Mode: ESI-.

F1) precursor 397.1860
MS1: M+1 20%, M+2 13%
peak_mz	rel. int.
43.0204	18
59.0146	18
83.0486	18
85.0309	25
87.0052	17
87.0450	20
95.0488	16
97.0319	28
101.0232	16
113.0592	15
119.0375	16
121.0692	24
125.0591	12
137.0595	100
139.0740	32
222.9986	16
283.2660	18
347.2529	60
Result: Tentative composition C20H29O8-. This scan alone may not settle the call. Some main peaks are unassigned, so the spectrum may be mixed. RT = 1.3 min Energy setting: 30.

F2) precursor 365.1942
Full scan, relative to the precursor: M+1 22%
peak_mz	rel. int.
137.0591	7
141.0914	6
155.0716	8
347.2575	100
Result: Tentative composition C20H29O6-. Another ion of the same compound would help confirm this. Some main peaks are unassigned, so the spectrum may be mixed. RT = 1.3 min Energy setting: 30.

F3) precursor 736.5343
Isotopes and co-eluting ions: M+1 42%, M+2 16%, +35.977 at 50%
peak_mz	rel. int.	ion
71.0137	1	C3H3O2-
89.0239	4	C3H5O3-
101.0198	1
113.0279	1
119.0334	3
143.0316	1
161.0450	1	C6H9O5-
179.0562	6	C6H11O6-
297.2457	1
303.2361	2
322.2754	1	C20H36NO2-
450.2848	1	C25H40NO6-
556.4748	13	C36H62NO3-
574.4838	2	C36H64NO4-
736.5367	100	C42H74NO9- precursor
Result: Tentative composition C42H74NO9-. Likely class: Sphingolipids. RT = 1.3 min Energy setting: 30.

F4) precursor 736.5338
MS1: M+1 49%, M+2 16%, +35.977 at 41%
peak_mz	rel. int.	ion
59.0152	1
71.0147	1	C3H3O2-
89.0246	6	C3H5O3-
101.0240	1	C4H5O3-
113.0254	1	C5H5O3-
119.0357	3	C4H7O4-
143.0336	1
149.0464	1	C5H9O5-
161.0437	1
179.0561	5	C6H11O6-
275.1983	2
297.2436	1	C18H33O3-
303.2348	1	C20H31O2-
500.2734	1
556.4689	13
574.4695	4	C32H64NO7-
574.4989	2	C40H64NO-
736.5377	100	C42H74NO9- precursor
Result: Tentative composition C42H74NO9-. RT = 1.3 min Energy setting: 30.

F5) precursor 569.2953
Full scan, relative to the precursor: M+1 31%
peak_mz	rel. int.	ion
229.1964	7	C17H25-
253.0927	100	C9H17O8-
273.1837	37
Result: Tentatively the lipid MGMG 18:5 (C27H42O9, [M+CH3COO]-). RT = 1.4 min Energy setting: 30.

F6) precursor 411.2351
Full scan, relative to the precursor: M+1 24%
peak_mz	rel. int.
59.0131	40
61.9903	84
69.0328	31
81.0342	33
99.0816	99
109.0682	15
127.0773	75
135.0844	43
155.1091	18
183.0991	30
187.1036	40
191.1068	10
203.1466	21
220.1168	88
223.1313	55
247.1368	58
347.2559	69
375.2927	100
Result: Tentative composition C22H35O7-. This scan alone may not settle the call. Some main peaks are unassigned, so the spectrum may be mixed. RT = 1.3 min Energy setting: 30.

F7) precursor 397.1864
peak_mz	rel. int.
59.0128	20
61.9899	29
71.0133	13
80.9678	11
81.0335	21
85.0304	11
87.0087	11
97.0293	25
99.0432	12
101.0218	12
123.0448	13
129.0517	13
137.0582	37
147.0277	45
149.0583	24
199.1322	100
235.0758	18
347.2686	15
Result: Tentative composition C20H29O8-. This scan alone may not settle the call. RT = 1.2 min Energy setting: 30.

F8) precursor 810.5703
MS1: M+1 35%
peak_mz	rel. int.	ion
750.5551	100	C43H76NO9- (loss of C2H4O2)
Result: Tentative composition C45H80NO11-. RT = 1.3 min Energy setting: 30.

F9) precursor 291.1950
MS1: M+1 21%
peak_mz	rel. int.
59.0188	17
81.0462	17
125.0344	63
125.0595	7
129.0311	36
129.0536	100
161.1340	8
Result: Composition C18H27O3-; not identified further. This scan alone may not settle the call. Some main peaks are unassigned, so the spectrum may be mixed. RT = 1.3 min Energy setting: 30.

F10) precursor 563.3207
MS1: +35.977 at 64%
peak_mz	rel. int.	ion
61.9904	7
253.0838	10
283.2430	21	C21H31-
327.2339	100	C22H31O2-
347.2644	7
365.2721	10	C22H37O4-
460.2227	28
490.1949	17
Result: Tentative composition C31H47O9-. This scan alone may not settle the call. RT = 1.3 min Energy setting: 30.

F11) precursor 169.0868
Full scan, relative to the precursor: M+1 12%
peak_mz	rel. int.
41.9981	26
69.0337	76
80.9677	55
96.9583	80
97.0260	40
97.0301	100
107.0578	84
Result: Tentative composition C9H13O3-. Some main peaks are unassigned, so the spectrum may be mixed. RT = 1.4 min Energy setting: 30.

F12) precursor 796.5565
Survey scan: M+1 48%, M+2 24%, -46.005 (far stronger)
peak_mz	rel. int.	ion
556.4737	6	C36H62NO3-
736.5388	100	C42H74NO9- (loss of C2H4O2)
736.5808	5
750.5467	12	C43H76NO9- (loss of CH2O2)
Result: Tentative composition C44H78NO11-. Another ion of the same compound would help confirm this. RT = 1.4 min Energy setting: 30.

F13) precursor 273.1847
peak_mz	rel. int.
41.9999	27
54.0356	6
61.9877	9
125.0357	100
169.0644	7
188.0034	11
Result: Tentative composition C18H25O2-. Another ion of the same compound would help confirm this. Some main peaks are unassigned, so the spectrum may be mixed. The spectrum may be mixed. RT = 1.2 min Energy setting: 30.

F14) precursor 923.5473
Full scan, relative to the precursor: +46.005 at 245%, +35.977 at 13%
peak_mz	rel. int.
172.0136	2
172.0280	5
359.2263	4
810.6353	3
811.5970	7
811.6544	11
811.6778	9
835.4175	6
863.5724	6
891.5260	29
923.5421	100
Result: [M-H]- of C49H76N6O11; probably mafodotin, CCC(C)C(C(CC(=O)N1CCCC1C(OC)C(C)C(=O)NC(Cc1ccccc1)C(=O)O)OC)N(C)C(=O)C(NC(=O)C(C(C)C)N(C)C(=O)CCCCCN1C(=O)C=CC1=O)C(C)C or a near isomer. RT = 1.4 min Energy setting: 30.

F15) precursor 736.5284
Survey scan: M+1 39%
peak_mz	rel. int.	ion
89.0238	5	C3H5O3-
119.0360	4	C4H7O4-
125.0375	1
161.0448	2	C6H9O5-
179.0577	5	C9H9NO3-•
297.2369	2
303.2351	2
303.2513	1
322.2716	2
534.1649	2
556.4678	17
662.4423	3	C38H62O9-•
736.5327	100	C42H74NO9- precursor
Result: Likely the lipid HexCer 36:4;O3 (C42H75NO9, [M-H]-). RT = 1.3 min Energy setting: 30.

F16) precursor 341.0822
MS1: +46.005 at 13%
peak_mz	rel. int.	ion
75.0111	4
96.9410	10
139.9893	11
146.0852	26	C9H10N2-•
260.9378	15
341.0849	100	C11H21N2O6S2- precursor
Result: Ion C11H21N2O6S2-, likely [M-H]- of C11H22N2O6S2; structure open. Likely class: Carboxylic acids and derivatives. This scan alone may not settle the call. RT = 1.3 min Energy setting: 30.
Ranked candidates for C11H22N2O6S2 [M-H]-: 10% CC(C)(CO)C(O)C(=O)NCCC(=O)NCCS(=O)(=O)S (in silico); 90% something else

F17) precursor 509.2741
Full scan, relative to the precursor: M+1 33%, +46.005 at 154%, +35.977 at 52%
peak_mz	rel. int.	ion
119.0351	8	C4H7O4-
161.0444	7	C6H9O5-
175.1509	6
179.0508	8	C13H7O-
229.1950	33	C17H25-
253.0930	100	C9H17O8-
271.2457	4
273.1831	33
281.2396	7
281.2537	9
Result: Likely the lipid MGMG 18:5 (C27H42O9, [M-H]-). RT = 1.4 min Energy setting: 30.

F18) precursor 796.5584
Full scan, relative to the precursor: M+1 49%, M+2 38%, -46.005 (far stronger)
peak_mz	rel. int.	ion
179.0544	4
736.5414	100	C42H74NO9- (loss of C2H4O2)
750.5390	16
753.5622	7
796.5483	6	C44H78NO11- precursor
Result: Tentative composition C44H78NO11-. Another ion of the same compound would help confirm this. RT = 1.3 min Energy setting: 30.

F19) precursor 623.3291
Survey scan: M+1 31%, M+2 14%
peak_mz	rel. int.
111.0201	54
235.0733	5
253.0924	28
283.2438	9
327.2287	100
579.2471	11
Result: Formula candidates: C30H47N4O10- (85% of fragment height). RT = 1.4 min Energy setting: 30.

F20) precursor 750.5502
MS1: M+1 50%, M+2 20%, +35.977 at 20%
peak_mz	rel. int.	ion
59.0140	1	C2H3O2-
89.0236	4	C3H5O3-
101.0251	1	C4H5O3-
119.0344	3	C4H7O4-
143.0340	1	C6H7O4-
161.0448	1	C6H9O5-
179.0544	2
303.2301	8
464.3094	1
570.4925	9	C37H64NO3-
676.5289	1
750.5485	100	C43H76NO9- precursor
Result: Ion C43H76NO9-, likely [M-H]- of C43H77NO9; structure open. Another ion of the same compound would help confirm this. RT = 1.3 min Energy setting: 30.

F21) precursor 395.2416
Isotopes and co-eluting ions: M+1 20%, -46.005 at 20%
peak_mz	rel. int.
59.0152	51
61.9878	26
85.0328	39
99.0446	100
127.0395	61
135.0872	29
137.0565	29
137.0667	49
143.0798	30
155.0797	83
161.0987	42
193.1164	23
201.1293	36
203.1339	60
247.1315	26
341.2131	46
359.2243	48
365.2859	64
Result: Tentative composition C22H35O6-. RT = 1.3 min Energy setting: 30.

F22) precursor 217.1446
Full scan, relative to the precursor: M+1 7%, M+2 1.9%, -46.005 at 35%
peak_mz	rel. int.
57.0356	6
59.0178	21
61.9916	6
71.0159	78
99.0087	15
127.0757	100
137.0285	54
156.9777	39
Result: Tentative composition C11H21O4-. Some main peaks are unassigned, so the spectrum may be mixed. RT = 1.2 min Energy setting: 30.

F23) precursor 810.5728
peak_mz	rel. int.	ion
750.5542	100	C43H76NO9- (loss of C2H4O2)
Result: Ion C45H80NO11-, likely [M+CH3COO]- of C43H77NO9; structure open. RT = 1.3 min Energy setting: 30.

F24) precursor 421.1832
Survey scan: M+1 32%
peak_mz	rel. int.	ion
80.9647	87
85.0264	100	C2H4F3-
87.0094	45	C3H3O3-
99.0478	48
127.0391	81	C6H7O3-
305.8202	42
Result: Tentative composition C20H28F3O6-. Another ion of the same compound would help confirm this. RT = 1.3 min Energy setting: 30.

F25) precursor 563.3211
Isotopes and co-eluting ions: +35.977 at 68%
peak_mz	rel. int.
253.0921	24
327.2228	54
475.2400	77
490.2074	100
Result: Tentative composition C31H47O9-. This scan alone may not settle the call. Some main peaks are unassigned, so the spectrum may be mixed. RT = 1.3 min Energy setting: 30.

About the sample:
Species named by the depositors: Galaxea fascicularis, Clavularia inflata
MS platform: ABI Sciex 6600 TripleTOF
Study design: Two symbiotic corals, the stony coral Galaxea fascicularis and the soft coral Clavularia inflata, were exposed to acute heat stress (33 °C for 72 h) or kept at 27 °C. Whole holobiont metabolomes were compared to identify lineage-specific thermal responses.
Treatment: control (27 °C)
Material: whole coral holobiont
Time: 72 h
Method: HILIC, negative mode
Run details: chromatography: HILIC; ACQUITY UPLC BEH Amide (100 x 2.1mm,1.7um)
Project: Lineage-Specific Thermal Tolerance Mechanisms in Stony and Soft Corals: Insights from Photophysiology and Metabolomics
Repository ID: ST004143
